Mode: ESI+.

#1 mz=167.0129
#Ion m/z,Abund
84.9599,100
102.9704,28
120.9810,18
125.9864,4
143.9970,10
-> Likely inorganic or metal-containing ion. RT = 528 s

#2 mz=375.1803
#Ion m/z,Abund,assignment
237.1292,15,
245.0789,79,
255.1378,19,C17H19O2+
269.1529,16,
297.1491,26,C19H21O3+
315.1591,23,C19H23O4+
329.1751,17,C20H25O4+
343.1544,19,C20H23O5+
357.1700,15,C21H25O5+
375.1793,100,C21H27O6+ precursor
-> Ion formula C21H27O6+; adduct and structure open. RT = 539 s

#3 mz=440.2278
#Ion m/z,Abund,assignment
285.1490,48,
313.1432,48,C19H21O4+
327.1595,39,C20H23O4+
331.1548,41,C19H23O5+
345.1705,58,C20H25O5+
363.1820,36,
373.1648,62,C21H25O6+
391.1772,100,
405.1907,72,C22H29O7+
423.2047,42,
-> Likely formula C22H30O8 ([M+NH4]+, ion C22H34NO8+). RT = 518 s

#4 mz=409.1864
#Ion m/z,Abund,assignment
229.1228,38,C15H17O2+
243.1384,34,C16H19O2+
257.1169,35,C16H17O3+
271.1334,41,C17H19O3+
299.1286,34,C18H19O4+
317.1389,37,C18H21O5+
331.1551,34,C19H23O5+
359.1495,31,C20H23O6+
377.1570,36,
409.1881,100,C21H29O8+ precursor
-> Likely formula C21H28O8 ([M+H]+, ion C21H29O8+). RT = 522 s

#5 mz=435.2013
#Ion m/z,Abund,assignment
121.1014,62,C9H13+
269.1534,63,C18H21O2+
283.1335,72,C18H19O3+
297.1491,75,C19H21O3+
311.1670,66,
325.1441,62,C20H21O4+
339.1599,64,C21H23O4+
343.1548,63,C20H23O5+
357.1707,93,C21H25O5+
403.1774,100,
-> Likely formula C23H30O8 ([M+H]+, ion C23H31O8+). RT = 511 s

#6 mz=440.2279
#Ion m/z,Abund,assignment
285.1487,50,
313.1438,56,C19H21O4+
327.1592,50,C20H23O4+
331.1541,58,C19H23O5+
345.1700,82,C20H25O5+
363.1819,37,C20H27O6+
373.1650,81,C21H25O6+
391.1789,100,
405.1927,83,C22H29O7+
423.2115,39,
-> Likely formula C22H30O8 ([M+NH4]+, ion C22H34NO8+). RT = 498 s

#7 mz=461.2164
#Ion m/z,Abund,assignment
95.0856,9,C7H11+
107.0858,11,C8H11+
109.0653,9,C7H9O+
109.1017,9,C8H13+
119.0857,12,C9H11+
187.1123,8,C13H15O+
323.1632,8,
429.1923,9,C24H29O7+
443.2045,10,
461.2203,100,C25H33O8+ precursor
-> Ion formula probably C25H33O8+. This scan alone may not settle the call. RT = 537 s.
Ranked candidates for C25H32O8 [M+H]+: COC(=O)C1CC(OC(C)=O)C(=O)C2C1(C)CCC1C(=O)OC(c3cc(C)oc3C)CC12C 11%; CCc1occc1C1CC2(C)C(CCC3(C)C(C(=O)OC)CC(OC(C)=O)C(=O)C32)C(=O)O1 8%; not listed 81%

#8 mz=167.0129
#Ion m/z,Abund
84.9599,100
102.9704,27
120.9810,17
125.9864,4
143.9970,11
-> Likely inorganic or metal-containing ion. RT = 534 s

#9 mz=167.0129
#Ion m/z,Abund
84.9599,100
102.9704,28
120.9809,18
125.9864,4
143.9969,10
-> Likely inorganic or metal-containing ion. RT = 540 s

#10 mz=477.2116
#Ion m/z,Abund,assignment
107.0857,9,C8H11+
119.0859,7,C9H11+
121.1016,7,C9H13+
135.0808,7,C9H11O+
177.0915,6,C11H13O2+
189.0914,6,C12H13O2+
339.1590,6,C21H23O4+
399.1808,7,C23H27O6+
445.1906,11,
477.2132,100,C25H33O9+ precursor
-> Ion formula probably C25H33O9+. This scan alone may not settle the call. RT = 516 s

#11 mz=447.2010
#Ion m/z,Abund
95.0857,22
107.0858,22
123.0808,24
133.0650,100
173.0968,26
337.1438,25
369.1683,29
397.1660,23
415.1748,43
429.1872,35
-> Precursor loses CH4O to 415.1748. Low-mass fragments fit 123.0808 C8H11O+, 107.0858 C8H11+, 95.0857 C7H11+. Formula: undetermined. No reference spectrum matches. RT = 508 s

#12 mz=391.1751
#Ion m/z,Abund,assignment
149.0236,100,C8H5O3+
167.0343,11,C8H7O4+
271.1336,7,C17H19O3+
285.1494,7,C18H21O3+
313.1442,8,C19H21O4+
313.1803,7,C20H25O3+
331.1541,9,C19H23O5+
359.1484,7,C20H23O6+
373.2039,7,
391.1736,48,C21H27O7+ precursor
-> Likely formula C21H26O7 ([M+H]+, ion C21H27O7+). RT = 520 s

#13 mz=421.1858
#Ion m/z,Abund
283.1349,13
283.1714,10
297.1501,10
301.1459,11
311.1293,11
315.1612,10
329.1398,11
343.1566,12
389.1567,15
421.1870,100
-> Ion formula C22H29O8+; adduct and structure open. This scan alone may not settle the call. RT = 507 s

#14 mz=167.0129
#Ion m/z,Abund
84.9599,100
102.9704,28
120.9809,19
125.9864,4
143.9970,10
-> Likely inorganic or metal-containing ion. RT = 509 s

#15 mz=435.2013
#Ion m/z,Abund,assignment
119.0858,12,C9H11+
227.1082,12,
297.1492,14,C19H21O3+
339.1597,13,C21H23O4+
343.1540,12,C20H23O5+
357.1696,16,C21H25O5+
385.1627,12,
403.1773,17,
417.1885,15,
435.2018,100,C23H31O8+ precursor
-> Likely formula C23H30O8 ([M+H]+, ion C23H31O8+). Class: Prenol lipids. RT = 505 s

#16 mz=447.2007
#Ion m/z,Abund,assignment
119.0857,8,C9H11+
133.0651,12,C9H9O+
177.0906,5,C11H13O2+
185.1326,5,C14H17+
229.1225,5,C15H17O2+
369.1685,6,
369.2077,5,C23H29O4+
411.2171,5,
415.1731,9,
447.2041,100,C24H31O8+ precursor
-> Ion formula probably C24H31O8+. This scan alone may not settle the call. RT = 543 s

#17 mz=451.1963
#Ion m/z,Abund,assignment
239.1080,9,C16H15O2+
271.1342,9,C17H19O3+
281.1178,9,
281.1550,9,C19H21O2+
341.1392,11,C20H21O5+
359.1489,11,C20H23O6+
373.1649,10,C21H25O6+
373.2030,11,
419.1634,16,
451.1956,100,C23H31O9+ precursor
-> Likely formula C23H30O9 ([M+H]+, ion C23H31O9+). This scan alone may not settle the call. RT = 543 s

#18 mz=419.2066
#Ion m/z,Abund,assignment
171.1173,14,C13H15+
239.1431,17,C17H19O+
281.1544,22,C19H21O2+
323.1642,20,C21H23O3+
327.1600,18,C20H23O4+
341.1754,16,C21H25O4+
359.1864,17,C21H27O5+
387.1846,22,
401.1950,21,
419.2075,100,C23H31O7+ precursor
-> Ion formula C23H31O7+; adduct and structure open. RT = 537 s

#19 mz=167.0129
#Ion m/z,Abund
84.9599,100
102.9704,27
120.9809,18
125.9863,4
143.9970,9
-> Likely inorganic or metal-containing ion. RT = 498 s

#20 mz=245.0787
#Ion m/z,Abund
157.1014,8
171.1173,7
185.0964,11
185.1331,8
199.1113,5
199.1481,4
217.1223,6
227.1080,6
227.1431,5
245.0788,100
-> Ion formula probably C12H14NaO4+. RT = 536 s

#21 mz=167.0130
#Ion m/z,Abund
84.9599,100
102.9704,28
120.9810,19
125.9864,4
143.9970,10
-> Likely inorganic or metal-containing ion. RT = 522 s

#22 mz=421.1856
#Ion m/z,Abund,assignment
107.0857,10,C8H11+
223.1130,12,C16H15O+
241.1241,11,
255.1387,13,C17H19O2+
269.1183,13,C17H17O3+
283.1365,11,
343.1544,16,C20H23O5+
371.1871,10,
389.1555,11,
421.1848,100,C22H29O8+ precursor
-> Likely formula C22H28O8 ([M+H]+, ion C22H29O8+). RT = 541 s

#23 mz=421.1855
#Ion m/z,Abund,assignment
255.1391,12,C17H19O2+
283.1341,14,C18H19O3+
297.1493,11,C19H21O3+
311.1279,11,C19H19O4+
325.1813,10,C21H25O3+
343.1544,13,C20H23O5+
371.1462,11,
371.1901,11,
389.1599,14,C21H25O7+
421.1851,100,C22H29O8+ precursor
-> Likely formula C22H28O8 ([M+H]+, ion C22H29O8+). RT = 519 s

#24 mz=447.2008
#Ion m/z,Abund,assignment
105.0702,7,C8H9+
107.0857,7,C8H11+
119.0857,11,C9H11+
133.0650,21,C9H9O+
133.1016,6,C10H13+
189.0910,6,C12H13O2+
309.1494,6,C20H21O3+
369.1694,6,C22H25O5+
415.1701,8,
447.2041,100,C24H31O8+ precursor
-> Ion formula probably C24H31O8+. This scan alone may not settle the call. RT = 536 s

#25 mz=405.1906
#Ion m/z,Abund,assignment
225.1285,14,C16H17O+
253.1245,12,
281.1538,13,C19H21O2+
285.1494,14,C18H21O3+
299.1649,15,C19H23O3+
327.1598,17,C20H23O4+
345.1704,16,C20H25O5+
373.1649,17,C21H25O6+
387.1779,18,
405.1900,100,C22H29O7+ precursor
-> Likely formula C22H28O7 ([M+H]+, ion C22H29O7+). RT = 510 s

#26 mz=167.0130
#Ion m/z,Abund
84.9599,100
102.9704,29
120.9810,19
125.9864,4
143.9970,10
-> Likely inorganic or metal-containing ion. RT = 503 s

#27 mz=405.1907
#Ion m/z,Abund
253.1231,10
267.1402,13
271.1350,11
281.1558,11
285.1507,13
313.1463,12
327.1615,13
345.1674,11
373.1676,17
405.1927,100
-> Ion formula C22H29O7+; adduct and structure open. This scan alone may not settle the call. RT = 540 s

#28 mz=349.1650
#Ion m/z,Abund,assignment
229.1232,45,C15H17O2+
243.1382,45,C16H19O2+
257.1180,35,C16H17O3+
271.1333,42,C17H19O3+
271.1664,37,
285.1854,38,
289.1441,42,C17H21O4+
317.1389,34,C18H21O5+
331.1911,59,
349.1635,100,C19H25O6+ precursor
-> Ion formula C19H25O6+; adduct and structure open. RT = 529 s

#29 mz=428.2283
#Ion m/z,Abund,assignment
259.1333,40,
301.1443,66,C18H21O4+
315.1593,40,C19H23O4+
319.1547,50,C18H23O5+
333.1706,83,C19H25O5+
347.1488,52,C19H23O6+
361.1645,78,C20H25O6+
379.1339,46,
379.1790,100,
393.1929,64,
-> Likely formula C21H30O8 ([M+NH4]+, ion C21H34NO8+). RT = 517 s

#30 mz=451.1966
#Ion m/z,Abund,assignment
157.1018,10,C12H13+
229.1230,9,C15H17O2+
267.1387,8,C18H19O2+
285.1137,8,
285.1498,8,C18H21O3+
299.1289,12,C18H19O4+
313.1449,9,C19H21O4+
341.1761,10,C21H25O4+
373.2027,8,C22H29O5+
451.1956,100,C23H31O9+ precursor
-> Ion formula probably C23H31O9+. RT = 529 s

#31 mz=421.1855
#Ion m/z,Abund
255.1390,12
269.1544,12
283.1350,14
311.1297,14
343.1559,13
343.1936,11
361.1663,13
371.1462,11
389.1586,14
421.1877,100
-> Likely formula C22H28O8 ([M+H]+, ion C22H29O8+). RT = 501 s

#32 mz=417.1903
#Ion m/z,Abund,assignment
107.0859,7,C8H11+
279.1389,6,C19H19O2+
311.1648,5,C20H23O3+
325.1431,6,C20H21O4+
357.1701,7,C21H25O5+
371.1853,6,C22H27O5+
385.1630,9,
399.1747,11,
399.2187,6,
417.1894,100,C23H29O7+ precursor
-> Ion formula probably C23H29O7+. This scan alone may not settle the call. RT = 518 s.
Ranked candidates for C23H28O7 [M+H]+: COC(=O)C1=CCC23CCC(C(C)(C=CC=C(C)C(=O)O)OC2=O)C3(C(C)=O)CC1 12%; COC(=O)C1CCC2=C(CCC(C)C23CC(c2ccoc2)OC3=O)C1(C)C(=O)OC 3%; not listed 85%

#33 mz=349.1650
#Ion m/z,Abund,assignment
229.1224,36,C15H17O2+
243.1381,39,C16H19O2+
257.1171,32,C16H17O3+
271.1336,39,C17H19O3+
271.1667,30,
289.1434,40,C17H21O4+
303.1593,33,C18H23O4+
331.1541,32,C19H23O5+
331.1914,52,
349.1641,100,C19H25O6+ precursor
-> Ion formula C19H25O6+; adduct and structure open. RT = 504 s

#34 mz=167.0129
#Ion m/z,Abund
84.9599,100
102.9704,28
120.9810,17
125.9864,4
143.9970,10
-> Likely inorganic or metal-containing ion. RT = 516 s

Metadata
Source given for the study: environmental samples
Acquired on: Q Exactive
Preparation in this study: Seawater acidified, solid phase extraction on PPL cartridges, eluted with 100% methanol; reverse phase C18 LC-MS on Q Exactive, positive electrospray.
Extract: solid phase extraction (PPL), methanol
Method: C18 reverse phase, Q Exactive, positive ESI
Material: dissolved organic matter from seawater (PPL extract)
Project: Lab ETNP 2017 and 2018
